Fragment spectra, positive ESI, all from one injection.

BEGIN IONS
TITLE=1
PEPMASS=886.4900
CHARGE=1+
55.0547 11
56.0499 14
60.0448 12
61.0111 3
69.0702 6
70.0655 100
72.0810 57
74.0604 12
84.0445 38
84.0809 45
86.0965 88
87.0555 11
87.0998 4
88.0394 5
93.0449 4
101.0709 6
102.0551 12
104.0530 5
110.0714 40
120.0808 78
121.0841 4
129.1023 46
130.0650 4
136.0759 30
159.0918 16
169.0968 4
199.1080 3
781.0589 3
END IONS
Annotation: By mass alone: 159.0918 C10H11N2+, 136.0759 C8H10NO+, 129.1023 C6H13N2O+, 120.0808 C8H10N+, 110.0714 C5H8N3+, 102.0551 C4H8NO2+, 101.0709 C4H9N2O+, 88.0394 C3H6NO2+, 87.0555 C3H7N2O+, 86.0965 C5H12N+, 84.0809 C5H10N+, 84.0445 C4H6NO+, 74.0604 C3H8NO+, 72.0810 C4H10N+, 70.0655 C4H8N+, 69.0702 C5H9+, 60.0448 C2H6NO+, 56.0499 C3H6N+, 55.0547 C4H7+. Possible markers: 159.0918 (tryptophan immonium), 136.0759 (tyrosine immonium), 120.0808 (phenylalanine immonium). Retention 5.1 min.

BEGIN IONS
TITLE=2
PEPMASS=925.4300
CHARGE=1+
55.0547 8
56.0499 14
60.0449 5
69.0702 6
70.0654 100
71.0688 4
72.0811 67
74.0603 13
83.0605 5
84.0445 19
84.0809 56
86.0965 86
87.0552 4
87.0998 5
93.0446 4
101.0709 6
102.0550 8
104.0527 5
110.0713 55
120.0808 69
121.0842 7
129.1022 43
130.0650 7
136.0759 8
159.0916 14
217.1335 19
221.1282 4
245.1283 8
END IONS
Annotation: By mass alone: 159.0916 C10H11N2+, 136.0759 C8H10NO+, 130.0650 C9H8N+, 129.1022 C6H13N2O+, 120.0808 C8H10N+, 110.0713 C5H8N3+, 102.0550 C4H8NO2+, 101.0709 C4H9N2O+, 86.0965 C5H12N+, 84.0809 C5H10N+, 84.0445 C4H6NO+, 74.0603 C3H8NO+, 72.0811 C4H10N+, 70.0654 C4H8N+, 69.0702 C5H9+, 56.0499 C3H6N+, 55.0547 C4H7+. Possible markers: 120.0808 (phenylalanine immonium), 110.0713 (histidine immonium), 86.0965 (leucine or isoleucine immonium). Retention 4.6 min.

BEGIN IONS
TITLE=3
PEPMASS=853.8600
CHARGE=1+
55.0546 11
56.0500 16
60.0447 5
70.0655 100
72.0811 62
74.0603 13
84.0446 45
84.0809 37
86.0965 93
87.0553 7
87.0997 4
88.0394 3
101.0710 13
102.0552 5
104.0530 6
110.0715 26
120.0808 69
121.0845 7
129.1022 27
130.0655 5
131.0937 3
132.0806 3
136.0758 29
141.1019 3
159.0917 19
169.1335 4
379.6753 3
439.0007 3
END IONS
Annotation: By mass alone: 159.0917 C10H11N2+, 136.0758 C8H10NO+, 129.1022 C6H13N2O+, 120.0808 C8H10N+, 110.0715 C5H8N3+, 101.0710 C4H9N2O+, 87.0553 C3H7N2O+, 86.0965 C5H12N+, 84.0809 C5H10N+, 84.0446 C4H6NO+, 74.0603 C3H8NO+, 72.0811 C4H10N+, 70.0655 C4H8N+, 56.0500 C3H6N+, 55.0546 C4H7+. Possible markers: 159.0917 (tryptophan immonium), 136.0758 (tyrosine immonium), 120.0808 (phenylalanine immonium). Retention 5.4 min.

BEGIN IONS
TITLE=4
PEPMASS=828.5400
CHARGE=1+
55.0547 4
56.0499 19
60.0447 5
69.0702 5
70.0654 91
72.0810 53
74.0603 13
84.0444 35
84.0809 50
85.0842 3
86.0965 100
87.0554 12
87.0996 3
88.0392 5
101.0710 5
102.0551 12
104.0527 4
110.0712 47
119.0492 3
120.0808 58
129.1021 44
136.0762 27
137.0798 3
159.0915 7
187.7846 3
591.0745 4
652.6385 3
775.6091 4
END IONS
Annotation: By mass alone: 159.0915 C10H11N2+, 136.0762 C8H10NO+, 129.1021 C6H13N2O+, 120.0808 C8H10N+, 110.0712 C5H8N3+, 102.0551 C4H8NO2+, 101.0710 C4H9N2O+, 88.0392 C3H6NO2+, 87.0554 C3H7N2O+, 86.0965 C5H12N+, 84.0809 C5H10N+, 84.0444 C4H6NO+, 74.0603 C3H8NO+, 72.0810 C4H10N+, 70.0654 C4H8N+, 69.0702 C5H9+, 56.0499 C3H6N+. Possible markers: 136.0762 (tyrosine immonium), 120.0808 (phenylalanine immonium), 110.0712 (histidine immonium). Retention 5.2 min.

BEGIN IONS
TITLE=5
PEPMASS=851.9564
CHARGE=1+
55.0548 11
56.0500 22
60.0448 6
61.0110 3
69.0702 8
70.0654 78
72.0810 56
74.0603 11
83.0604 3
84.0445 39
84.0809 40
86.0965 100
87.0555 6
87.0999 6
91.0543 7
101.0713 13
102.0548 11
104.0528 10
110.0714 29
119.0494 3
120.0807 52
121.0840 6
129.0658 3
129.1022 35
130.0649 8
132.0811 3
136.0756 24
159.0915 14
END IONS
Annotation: By mass alone: 159.0915 C10H11N2+, 136.0756 C8H10NO+, 130.0649 C9H8N+, 129.1022 C6H13N2O+, 120.0807 C8H10N+, 110.0714 C5H8N3+, 102.0548 C4H8NO2+, 101.0713 C4H9N2O+, 91.0543 C7H7+, 87.0555 C3H7N2O+, 86.0965 C5H12N+, 84.0809 C5H10N+, 84.0445 C4H6NO+, 74.0603 C3H8NO+, 72.0810 C4H10N+, 70.0654 C4H8N+, 69.0702 C5H9+, 60.0448 C2H6NO+, 56.0500 C3H6N+, 55.0548 C4H7+. Possible markers: 136.0756 (tyrosine immonium), 120.0807 (phenylalanine immonium), 110.0714 (histidine immonium). Retention 4.8 min.

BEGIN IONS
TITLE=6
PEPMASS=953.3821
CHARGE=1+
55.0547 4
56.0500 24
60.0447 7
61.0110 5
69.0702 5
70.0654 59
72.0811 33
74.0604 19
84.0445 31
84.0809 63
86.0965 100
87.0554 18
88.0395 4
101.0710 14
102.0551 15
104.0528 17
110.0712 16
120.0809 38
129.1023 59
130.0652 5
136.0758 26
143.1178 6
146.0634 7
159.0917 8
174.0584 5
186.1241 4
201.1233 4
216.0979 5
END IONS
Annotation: By mass alone: 159.0917 C10H11N2+, 143.1178 C7H15N2O+, 136.0758 C8H10NO+, 129.1023 C6H13N2O+, 120.0809 C8H10N+, 110.0712 C5H8N3+, 102.0551 C4H8NO2+, 101.0710 C4H9N2O+, 87.0554 C3H7N2O+, 86.0965 C5H12N+, 84.0809 C5H10N+, 84.0445 C4H6NO+, 74.0604 C3H8NO+, 72.0811 C4H10N+, 70.0654 C4H8N+, 69.0702 C5H9+, 60.0447 C2H6NO+, 56.0500 C3H6N+. Possible markers: 136.0758 (tyrosine immonium), 120.0809 (phenylalanine immonium), 110.0712 (histidine immonium). Retention 5.3 min.

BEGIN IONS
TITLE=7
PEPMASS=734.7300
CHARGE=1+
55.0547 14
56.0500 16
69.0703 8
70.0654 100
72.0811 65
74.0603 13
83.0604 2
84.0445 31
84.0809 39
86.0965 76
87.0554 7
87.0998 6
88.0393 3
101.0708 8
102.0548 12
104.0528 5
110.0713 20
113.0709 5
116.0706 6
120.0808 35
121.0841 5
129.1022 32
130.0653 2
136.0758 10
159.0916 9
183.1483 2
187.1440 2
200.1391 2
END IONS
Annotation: By mass alone: 159.0916 C10H11N2+, 136.0758 C8H10NO+, 129.1022 C6H13N2O+, 120.0808 C8H10N+, 116.0706 C5H10NO2+, 110.0713 C5H8N3+, 102.0548 C4H8NO2+, 101.0708 C4H9N2O+, 87.0554 C3H7N2O+, 86.0965 C5H12N+, 84.0809 C5H10N+, 84.0445 C4H6NO+, 74.0603 C3H8NO+, 72.0811 C4H10N+, 70.0654 C4H8N+, 69.0703 C5H9+, 56.0500 C3H6N+, 55.0547 C4H7+. Possible markers: 120.0808 (phenylalanine immonium), 110.0713 (histidine immonium), 86.0965 (leucine or isoleucine immonium). Retention 5.0 min.

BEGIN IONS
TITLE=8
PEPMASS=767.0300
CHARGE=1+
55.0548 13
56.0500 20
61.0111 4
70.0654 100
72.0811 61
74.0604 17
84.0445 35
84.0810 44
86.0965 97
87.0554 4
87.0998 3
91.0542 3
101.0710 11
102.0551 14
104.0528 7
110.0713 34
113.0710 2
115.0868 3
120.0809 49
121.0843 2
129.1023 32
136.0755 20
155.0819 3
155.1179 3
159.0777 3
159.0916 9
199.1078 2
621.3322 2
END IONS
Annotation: By mass alone: 159.0916 C10H11N2+, 136.0755 C8H10NO+, 129.1023 C6H13N2O+, 120.0809 C8H10N+, 110.0713 C5H8N3+, 102.0551 C4H8NO2+, 101.0710 C4H9N2O+, 86.0965 C5H12N+, 84.0810 C5H10N+, 84.0445 C4H6NO+, 74.0604 C3H8NO+, 72.0811 C4H10N+, 70.0654 C4H8N+, 56.0500 C3H6N+, 55.0548 C4H7+. Possible markers: 136.0755 (tyrosine immonium), 120.0809 (phenylalanine immonium), 110.0713 (histidine immonium). Retention 4.9 min.

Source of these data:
Species: Mus musculus
Mass spectrometer: Q Exactive
Extract: methanol-water (1:1)
Material: liver
Method: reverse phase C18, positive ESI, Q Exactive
Dataset: ABX 3D Mouse Plates 1-16
Accession: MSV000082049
